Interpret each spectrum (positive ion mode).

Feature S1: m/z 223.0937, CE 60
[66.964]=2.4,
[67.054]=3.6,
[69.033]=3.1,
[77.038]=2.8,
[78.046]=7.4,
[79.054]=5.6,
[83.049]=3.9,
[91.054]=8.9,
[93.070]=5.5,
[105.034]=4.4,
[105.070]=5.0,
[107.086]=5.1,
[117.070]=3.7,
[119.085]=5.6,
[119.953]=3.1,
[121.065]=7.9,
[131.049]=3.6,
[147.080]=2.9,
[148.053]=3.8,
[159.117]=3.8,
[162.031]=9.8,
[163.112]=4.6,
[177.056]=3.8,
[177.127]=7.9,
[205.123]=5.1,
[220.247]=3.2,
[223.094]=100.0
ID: C10H16NaO4+; most likely C10H16O4 as [M+Na]+. No structure assigned. A better scan would help confirm this. tR 5.3 min.
Assigned peaks: 67.054 = C5H7+; 69.033 = C4H5O+; 77.038 = C6H5+; 78.046 = C6H6+•; 79.054 = C6H7+; 83.049 = C5H7O+; 91.054 = C7H7+; 93.070 = C7H9+; 105.034 = C7H5O+; 105.070 = C8H9+; 107.086 = C8H11+; 117.070 = C9H9+; 119.085 = C9H11+; 121.065 = C8H9O+; 131.049 = C9H7O+ (loss of CH9NaO3); 147.080 = C10H11O+ (loss of H5NaO3); 223.094 = C10H16NaO4+ precursor

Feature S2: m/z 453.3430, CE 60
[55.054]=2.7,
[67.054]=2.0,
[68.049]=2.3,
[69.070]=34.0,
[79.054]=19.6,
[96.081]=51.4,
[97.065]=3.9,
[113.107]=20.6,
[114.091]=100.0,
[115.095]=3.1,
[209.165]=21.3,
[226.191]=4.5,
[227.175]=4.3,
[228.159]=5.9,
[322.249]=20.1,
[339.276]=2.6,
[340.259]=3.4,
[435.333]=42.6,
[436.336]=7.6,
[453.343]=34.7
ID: [M+H]+ of C24H44N4O4, probably O=C1CCCCCNC(=O)CCCCCNC(=O)CCCCCNC(=O)CCCCCN1. Likely class: Lactams. tR 5.4 min.
Chance of each structure for C24H44N4O4 [M+H]+: O=C1CCCCCNC(=O)CCCCCNC(=O)CCCCCNC(=O)CCCCCN1 77%; none of these 23%
Assigned peaks: 69.070 = C5H9+; 79.054 = C6H7+; 96.081 = C6H10N+; 113.107 = C6H13N2+; 114.091 = C6H12NO+; 209.165 = C12H21N2O+; 226.191 = C12H24N3O+; 227.175 = C12H23N2O2+; 228.159 = C12H22NO3+; 322.249 = C18H32N3O2+; 435.333 = C24H43N4O3+ (loss of H2O); 453.343 = C24H45N4O4+ precursor

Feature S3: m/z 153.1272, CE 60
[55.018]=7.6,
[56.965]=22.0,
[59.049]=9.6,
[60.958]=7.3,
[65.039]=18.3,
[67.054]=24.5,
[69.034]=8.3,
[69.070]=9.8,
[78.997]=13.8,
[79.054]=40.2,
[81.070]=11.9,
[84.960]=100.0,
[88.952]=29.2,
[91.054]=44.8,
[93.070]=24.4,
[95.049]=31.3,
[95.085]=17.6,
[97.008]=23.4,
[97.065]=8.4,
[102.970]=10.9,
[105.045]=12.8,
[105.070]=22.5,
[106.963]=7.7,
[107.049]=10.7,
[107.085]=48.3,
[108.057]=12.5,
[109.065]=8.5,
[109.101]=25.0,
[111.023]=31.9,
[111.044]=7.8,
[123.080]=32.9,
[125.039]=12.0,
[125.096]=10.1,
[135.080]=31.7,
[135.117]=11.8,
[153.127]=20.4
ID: C10H17O+; most likely C10H16O as [M+H]+. No structure assigned. The spectrum may be mixed. tR 5.4 min.
Chance of each structure for C10H16O [M+H]+: Pulegone, CC(C)=C1CCC(C)CC1=O 8%; Fenchone, CC12CCC(C1)C(C)(C)C2=O 6%; Pinocarveol, C=C1C(O)CC2CC1C2(C)C 5%; none of these 81%
Assigned peaks: 55.018 = C3H3O+ (loss of C7H14); 59.049 = C3H7O+ (loss of C7H10); 65.039 = C5H5+ (loss of C5H12O); 67.054 = C5H7+ (loss of C5H10O); 69.034 = C4H5O+ (loss of C6H12); 69.070 = C5H9+ (loss of C5H8O); 79.054 = C6H7+ (loss of C4H10O); 81.070 = C6H9+ (loss of C4H8O); 91.054 = C7H7+ (loss of C3H10O); 93.070 = C7H9+ (loss of C3H8O); 95.049 = C6H7O+ (loss of C4H10); 95.085 = C7H11+ (loss of C3H6O); 97.065 = C6H9O+ (loss of C4H8); 105.070 = C8H9+ (loss of C2H8O); 107.085 = C8H11+ (loss of C2H6O); 109.065 = C7H9O+ (loss of C3H8); 109.101 = C8H13+ (loss of C2H4O); 123.080 = C8H11O+ (loss of C2H6); 125.096 = C8H13O+ (loss of C2H4); 135.117 = C10H15+ (loss of H2O); 153.127 = C10H17O+ precursor

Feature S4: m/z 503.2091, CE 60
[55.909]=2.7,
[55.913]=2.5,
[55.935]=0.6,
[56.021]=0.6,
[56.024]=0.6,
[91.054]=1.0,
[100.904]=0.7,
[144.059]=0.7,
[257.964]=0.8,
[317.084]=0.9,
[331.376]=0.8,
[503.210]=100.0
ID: The ion is C21H36NaO12+. A better scan would help confirm this. tR 5.3 min.

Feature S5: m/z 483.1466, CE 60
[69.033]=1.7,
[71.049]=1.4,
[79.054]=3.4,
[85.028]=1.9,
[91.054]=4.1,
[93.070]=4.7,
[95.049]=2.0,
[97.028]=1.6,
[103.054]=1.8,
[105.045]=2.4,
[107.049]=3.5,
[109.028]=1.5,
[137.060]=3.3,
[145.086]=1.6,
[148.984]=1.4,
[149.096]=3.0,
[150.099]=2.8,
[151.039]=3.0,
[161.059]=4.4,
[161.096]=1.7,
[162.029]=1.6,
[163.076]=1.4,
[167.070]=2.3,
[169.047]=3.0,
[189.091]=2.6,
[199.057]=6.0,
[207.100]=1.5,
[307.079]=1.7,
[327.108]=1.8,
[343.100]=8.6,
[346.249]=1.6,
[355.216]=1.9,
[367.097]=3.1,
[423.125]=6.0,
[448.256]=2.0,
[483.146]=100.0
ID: C20H28NaO12+; most likely C20H28O12 as [M+Na]+. No structure assigned. A better scan would help confirm this. tR 5.3 min.
Assigned peaks: 69.033 = C4H5O+; 71.049 = C4H7O+; 79.054 = C6H7+; 85.028 = C4H5O2+; 91.054 = C7H7+; 93.070 = C7H9+; 95.049 = C6H7O+; 97.028 = C5H5O2+; 103.054 = C8H7+; 107.049 = C7H7O+; 109.028 = C6H5O2+; 137.060 = C8H9O2+; 145.086 = C7H13O3+; 149.096 = C10H13O+; 151.039 = C8H7O3+; 161.059 = C10H9O2+; 161.096 = C11H13O+; 162.029 = C7H7NaO3+•; 163.076 = C10H11O2+; 167.070 = C9H11O3+; 169.047 = C6H10NaO4+; 189.091 = C12H13O2+; 199.057 = C7H12NaO5+; 207.100 = C12H15O3+; 307.079 = C13H16NaO7+; 327.108 = C15H19O8+; 343.100 = C13H20NaO9+; 423.125 = C18H24NaO10+ (loss of C2H4O2); 483.146 = C20H28NaO12+ precursor

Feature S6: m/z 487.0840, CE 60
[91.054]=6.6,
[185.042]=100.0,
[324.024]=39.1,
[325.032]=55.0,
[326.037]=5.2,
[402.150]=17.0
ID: [M+Na]+ of C21H20O12; a weak lead is Hyperoside, O=c1c(OC2OC(CO)C(O)C(O)C2O)c(-c2ccc(O)c(O)c2)oc2cc(O)cc(O)c12 or something close to it. Likely class: Flavonoids. The spectrum may be mixed. tR 5.5 min.
Chance of each structure for C21H20O12 [M+Na]+: Hyperoside, O=c1c(OC2OC(CO)C(O)C(O)C2O)c(-c2ccc(O)c(O)c2)oc2cc(O)cc(O)c12 64%; Isoquercitroside, O=c1c(OC2OC(C(O)CO)C(O)C2O)c(-c2ccc(O)c(O)c2)oc2cc(O)cc(O)c12 8%; none of these 28%
Assigned peaks: 91.054 = C7H7+; 185.042 = C6H10NaO5+; 324.024 = C15H9NaO7+•; 325.032 = C15H10NaO7+

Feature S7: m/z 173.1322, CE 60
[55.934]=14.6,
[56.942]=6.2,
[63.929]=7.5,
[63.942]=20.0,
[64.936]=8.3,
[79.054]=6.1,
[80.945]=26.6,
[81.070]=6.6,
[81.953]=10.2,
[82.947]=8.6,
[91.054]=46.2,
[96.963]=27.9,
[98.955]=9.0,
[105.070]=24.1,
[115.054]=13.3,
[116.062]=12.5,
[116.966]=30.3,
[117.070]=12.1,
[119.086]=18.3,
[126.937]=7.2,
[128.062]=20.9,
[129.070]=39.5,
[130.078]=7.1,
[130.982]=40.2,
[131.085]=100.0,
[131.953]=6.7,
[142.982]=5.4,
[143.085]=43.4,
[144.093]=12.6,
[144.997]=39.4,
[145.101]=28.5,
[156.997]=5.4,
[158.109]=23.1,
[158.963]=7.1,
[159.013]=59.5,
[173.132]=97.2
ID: Ion formula probably C13H17+. tR 5.6 min.
Assigned peaks: 79.054 = C6H7+ (loss of C7H10); 81.070 = C6H9+ (loss of C7H8); 91.054 = C7H7+ (loss of C6H10); 105.070 = C8H9+ (loss of C5H8); 115.054 = C9H7+ (loss of C4H10); 116.062 = C9H8+•; 117.070 = C9H9+ (loss of C4H8); 119.086 = C9H11+ (loss of C4H6); 129.070 = C10H9+ (loss of C3H8); 131.085 = C10H11+ (loss of C3H6); 143.085 = C11H11+ (loss of C2H6); 144.093 = C11H12+•; 145.101 = C11H13+ (loss of C2H4); 158.109 = C12H14+•; 173.132 = C13H17+ precursor

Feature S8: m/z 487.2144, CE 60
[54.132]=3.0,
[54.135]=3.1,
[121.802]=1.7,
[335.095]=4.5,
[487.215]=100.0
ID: The ion is C21H36NaO11+. A better scan would help confirm this. tR 5.3 min.

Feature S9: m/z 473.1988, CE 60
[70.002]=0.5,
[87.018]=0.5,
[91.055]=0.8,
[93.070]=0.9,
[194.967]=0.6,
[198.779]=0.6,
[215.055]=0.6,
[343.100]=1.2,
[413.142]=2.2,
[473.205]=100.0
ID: Ranked ion formulas (unconfirmed): C20H34NaO11+ 0.82. Top candidate: [M+Na]+ of C20H34O11. Assuming C20H34NaO11+: fragment formulas: 413.142 C17H26NaO10+, 343.100 C13H20NaO9+, 215.055 C9H11O6+, 93.070 C7H9+, 91.055 C7H7+. tR 5.4 min.

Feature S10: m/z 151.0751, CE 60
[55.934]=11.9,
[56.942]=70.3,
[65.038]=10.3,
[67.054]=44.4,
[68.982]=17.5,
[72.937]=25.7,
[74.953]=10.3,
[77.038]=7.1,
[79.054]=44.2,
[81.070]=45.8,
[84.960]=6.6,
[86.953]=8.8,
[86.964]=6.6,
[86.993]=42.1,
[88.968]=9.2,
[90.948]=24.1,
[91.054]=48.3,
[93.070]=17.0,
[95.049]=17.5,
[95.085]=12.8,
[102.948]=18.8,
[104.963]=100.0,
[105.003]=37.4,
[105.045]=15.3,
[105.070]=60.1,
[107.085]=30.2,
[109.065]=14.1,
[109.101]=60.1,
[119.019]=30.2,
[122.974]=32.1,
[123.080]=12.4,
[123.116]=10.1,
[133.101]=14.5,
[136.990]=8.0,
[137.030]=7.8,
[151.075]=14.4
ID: Ion formula probably C9H11O2+. The call may need more than this one scan. Much of the strong signal is not assigned to this ion. The spectrum may be mixed. tR 5.5 min.

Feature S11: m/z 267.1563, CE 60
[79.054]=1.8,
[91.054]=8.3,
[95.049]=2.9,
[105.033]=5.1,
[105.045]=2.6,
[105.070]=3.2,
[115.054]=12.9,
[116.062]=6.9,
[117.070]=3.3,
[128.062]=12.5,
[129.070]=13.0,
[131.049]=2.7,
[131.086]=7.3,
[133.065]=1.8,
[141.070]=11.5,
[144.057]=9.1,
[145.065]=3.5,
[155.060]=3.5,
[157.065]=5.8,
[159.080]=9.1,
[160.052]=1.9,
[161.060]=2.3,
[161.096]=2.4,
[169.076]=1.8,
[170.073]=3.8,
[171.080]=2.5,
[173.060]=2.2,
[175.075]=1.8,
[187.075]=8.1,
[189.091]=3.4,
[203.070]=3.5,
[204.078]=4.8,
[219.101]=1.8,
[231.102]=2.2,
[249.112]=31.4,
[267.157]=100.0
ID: Small ions: 105.045 C6H5N2+. tR 5.4 min.

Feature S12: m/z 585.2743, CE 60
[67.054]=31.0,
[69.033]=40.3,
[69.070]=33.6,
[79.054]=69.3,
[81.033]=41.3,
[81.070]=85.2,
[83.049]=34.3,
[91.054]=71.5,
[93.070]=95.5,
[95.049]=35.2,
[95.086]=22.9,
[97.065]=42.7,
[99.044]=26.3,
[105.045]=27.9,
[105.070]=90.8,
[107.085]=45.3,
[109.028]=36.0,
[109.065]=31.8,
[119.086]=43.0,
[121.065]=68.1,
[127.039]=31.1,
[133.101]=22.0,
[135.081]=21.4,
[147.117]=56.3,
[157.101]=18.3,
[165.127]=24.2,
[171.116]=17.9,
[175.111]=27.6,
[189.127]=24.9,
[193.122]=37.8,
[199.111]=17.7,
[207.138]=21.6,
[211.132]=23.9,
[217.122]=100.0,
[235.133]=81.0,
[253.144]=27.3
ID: Ranked ion formulas (unconfirmed): C25H45O15+ 0.82; C38H37N2O4+ 0.17. Top candidate: [M+H]+ of C25H44O15. Assuming C25H45O15+: peaks explained: 253.144 C14H21O4+, 235.133 C14H19O3+, 217.122 C14H17O2+, 211.132 C12H19O3+, 207.138 C13H19O2+, 199.111 C14H15O+, 193.122 C12H17O2+, 189.127 C13H17O+, 175.111 C12H15O+, 171.116 C13H15+, 165.127 C11H17O+, 157.101 C12H13+, 147.117 C11H15+, 135.081 C9H11O+, 133.101 C10H13+, 127.039 C6H7O3+, 121.065 C8H9O+, 119.086 C9H11+, 109.065 C7H9O+, 109.028 C6H5O2+, 107.085 C8H11+, 105.070 C8H9+, 99.044 C5H7O2+, 97.065 C6H9O+, 95.086 C7H11+, 95.049 C6H7O+, 93.070 C7H9+, 91.054 C7H7+, 83.049 C5H7O+, 81.070 C6H9+, 81.033 C5H5O+, 79.054 C6H7+, 69.070 C5H9+, 69.033 C4H5O+, 67.054 C5H7+. tR 5.6 min.

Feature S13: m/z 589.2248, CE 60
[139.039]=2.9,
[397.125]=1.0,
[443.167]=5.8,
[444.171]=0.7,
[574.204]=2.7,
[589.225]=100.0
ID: [M+Na]+ of C28H38O12; a weak lead is COc1cc(C2c3c(cc(OC)c(O)c3OC)CC(CO)C2COC2OC(C)C(O)C(O)C2O)cc(OC)c1O or something close to it. tR 5.3 min.
Chance of each structure for C28H38O12 [M+Na]+: COc1cc(C2c3c(cc(OC)c(O)c3OC)CC(CO)C2COC2OC(C)C(O)C(O)C2O)cc(OC)c1O 12%; COc1cc(C2c3c(cc(OC)c(O)c3OC)CC(COC3OC(C)C(O)C(O)C3O)C2CO)cc(OC)c1O 4%; none of these 84%
Assigned peaks: 139.039 = C7H7O3+; 397.125 = C20H22NaO7+; 443.167 = C22H28NaO8+; 589.225 = C28H38NaO12+ precursor

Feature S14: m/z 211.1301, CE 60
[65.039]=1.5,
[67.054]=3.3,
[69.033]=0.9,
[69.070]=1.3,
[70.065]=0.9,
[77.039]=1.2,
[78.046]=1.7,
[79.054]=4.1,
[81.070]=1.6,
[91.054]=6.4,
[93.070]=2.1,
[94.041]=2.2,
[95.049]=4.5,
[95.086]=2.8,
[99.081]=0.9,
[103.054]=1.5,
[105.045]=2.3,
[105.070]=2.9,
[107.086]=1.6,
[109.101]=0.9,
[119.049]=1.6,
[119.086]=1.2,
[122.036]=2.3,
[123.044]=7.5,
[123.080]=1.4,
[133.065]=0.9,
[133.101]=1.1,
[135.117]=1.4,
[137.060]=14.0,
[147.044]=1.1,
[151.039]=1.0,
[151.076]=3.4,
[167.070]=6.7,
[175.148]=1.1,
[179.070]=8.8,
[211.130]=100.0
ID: Ion formula probably C10H20NaO3+. tR 5.4 min.

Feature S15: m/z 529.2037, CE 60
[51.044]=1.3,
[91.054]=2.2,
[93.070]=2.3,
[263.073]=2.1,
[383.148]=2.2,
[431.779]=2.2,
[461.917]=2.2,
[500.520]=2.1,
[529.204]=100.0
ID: Ion formula probably C26H34NaO10+. tR 5.6 min.
Assigned peaks: 91.054 = C7H7+; 93.070 = C7H9+; 263.073 = C8H16NaO8+; 383.148 = C22H23O6+; 529.204 = C26H34NaO10+ precursor

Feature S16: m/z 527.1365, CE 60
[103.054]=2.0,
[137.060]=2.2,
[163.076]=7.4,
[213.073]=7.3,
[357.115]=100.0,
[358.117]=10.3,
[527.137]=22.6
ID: Ion formula probably C21H28NaO14+. tR 5.4 min.
Assigned peaks: 163.076 = C10H11O2+; 213.073 = C8H14NaO5+; 357.115 = C14H22NaO9+; 527.137 = C21H28NaO14+ precursor

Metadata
Sample origin: Quercus ilex
Acquired on: Thermo Q Exactive Orbitrap
Study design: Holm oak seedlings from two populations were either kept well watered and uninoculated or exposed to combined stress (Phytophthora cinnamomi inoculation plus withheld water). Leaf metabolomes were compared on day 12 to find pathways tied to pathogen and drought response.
Time: day 12
Treatment: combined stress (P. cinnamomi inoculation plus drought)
Method: positive mode
Material: leaf
This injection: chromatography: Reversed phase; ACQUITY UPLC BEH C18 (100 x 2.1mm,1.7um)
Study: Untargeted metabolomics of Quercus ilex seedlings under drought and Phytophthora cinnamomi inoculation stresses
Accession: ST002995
